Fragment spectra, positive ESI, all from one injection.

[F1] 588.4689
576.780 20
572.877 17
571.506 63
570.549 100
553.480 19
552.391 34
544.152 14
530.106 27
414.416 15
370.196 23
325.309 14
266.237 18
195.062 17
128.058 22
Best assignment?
Best ion formula, uncertain: C36H62NO5+. This scan alone may not settle the call. Some main peaks are unassigned, so the spectrum may be mixed. RT = 81.8 min

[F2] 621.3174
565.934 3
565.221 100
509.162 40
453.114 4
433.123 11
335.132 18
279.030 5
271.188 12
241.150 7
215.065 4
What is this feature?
Ion formula C33H51O7P2+; adduct and structure open. This scan alone may not settle the call. Some main peaks are unassigned, so the spectrum may be mixed. RT = 83.6 min

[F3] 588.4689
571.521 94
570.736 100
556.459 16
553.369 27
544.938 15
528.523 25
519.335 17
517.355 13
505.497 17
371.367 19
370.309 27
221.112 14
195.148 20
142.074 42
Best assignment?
Best ion formula, uncertain: C36H62NO5+. This scan alone may not settle the call. RT = 82.9 min

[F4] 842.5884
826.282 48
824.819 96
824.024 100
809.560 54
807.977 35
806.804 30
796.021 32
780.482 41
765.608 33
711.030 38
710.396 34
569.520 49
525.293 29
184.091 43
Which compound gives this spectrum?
Best ion formula, uncertain: C50H76N5O6+. This ion alone may not settle the call. RT = 83.3 min

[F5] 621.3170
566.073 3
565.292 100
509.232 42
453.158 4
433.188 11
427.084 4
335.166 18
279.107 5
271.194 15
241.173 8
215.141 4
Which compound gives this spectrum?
Ion C33H51O7P2+, likely [M+H]+ of C33H50O7P2; structure open. Class: Benzene and substituted derivatives. This scan alone may not settle the call. RT = 84.7 min.
Ranked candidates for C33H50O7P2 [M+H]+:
  CC(C)(C)c1ccc(OP2OCC3(CO2)COP(=O)(Oc2ccc(C(C)(C)C)cc2C(C)(C)C)OC3)c(C(C)(C)C)c1: 0.29
  CC(C)(C)c1ccc(OP2(=O)OCC3(CO2)COP(=O)(c2ccc(C(C)(C)C)cc2C(C)(C)C)OC3)c(C(C)(C)C)c1 (in silico): 0.03
  none of these: 0.68
Peak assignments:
  m/z 271.194 C15H27O4+
  m/z 509.232 C26H39O6P2+
  m/z 565.292 C30H47O6P2+ (C3H4O lost)

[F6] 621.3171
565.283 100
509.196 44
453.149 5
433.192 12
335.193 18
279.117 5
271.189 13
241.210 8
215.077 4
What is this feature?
Ion formula C33H51O7P2+; adduct and structure open. This scan alone may not settle the call. RT = 81.5 min

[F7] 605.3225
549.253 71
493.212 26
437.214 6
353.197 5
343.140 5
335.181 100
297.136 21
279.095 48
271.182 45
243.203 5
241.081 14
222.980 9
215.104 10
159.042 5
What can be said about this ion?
Likely Bis (2,4-di-tert-butylphenyl) pentaerythritol diphosphite, CC(C)(C)c1ccc(OP2OCC3(CO2)COP(Oc2ccc(C(C)(C)C)cc2C(C)(C)C)OC3)c(C(C)(C)C)c1 (C33H50O6P2, [M+H]+). Class: Benzene and substituted derivatives. This scan alone may not settle the call. RT = 81.6 min.
Ranked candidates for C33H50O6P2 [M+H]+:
  Bis (2,4-di-tert-butylphenyl) pentaerythritol diphosphite, CC(C)(C)c1ccc(OP2OCC3(CO2)COP(Oc2ccc(C(C)(C)C)cc2C(C)(C)C)OC3)c(C(C)(C)C)c1: 0.73
  none of these: 0.27
Peak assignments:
  m/z 549.253 C29H43O6P2+ (C4H8 lost)

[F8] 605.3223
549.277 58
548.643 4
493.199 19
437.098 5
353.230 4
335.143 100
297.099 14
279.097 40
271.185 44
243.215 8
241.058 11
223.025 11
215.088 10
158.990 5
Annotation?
Ion formula C33H51O6P2+; adduct and structure open. This scan alone may not settle the call. RT = 82.7 min

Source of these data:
Organism or sample type: Mus musculus
Mass spectrometer: LTQ Orbitrap Velos
Preparation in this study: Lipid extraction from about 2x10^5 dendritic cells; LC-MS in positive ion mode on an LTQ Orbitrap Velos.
Treatment: untreated
Material: dendritic cells
Time: 0 h
Method: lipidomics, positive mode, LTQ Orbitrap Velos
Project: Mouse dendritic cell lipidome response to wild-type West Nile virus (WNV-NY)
Keywords: omics, proteomics, West Nile virus
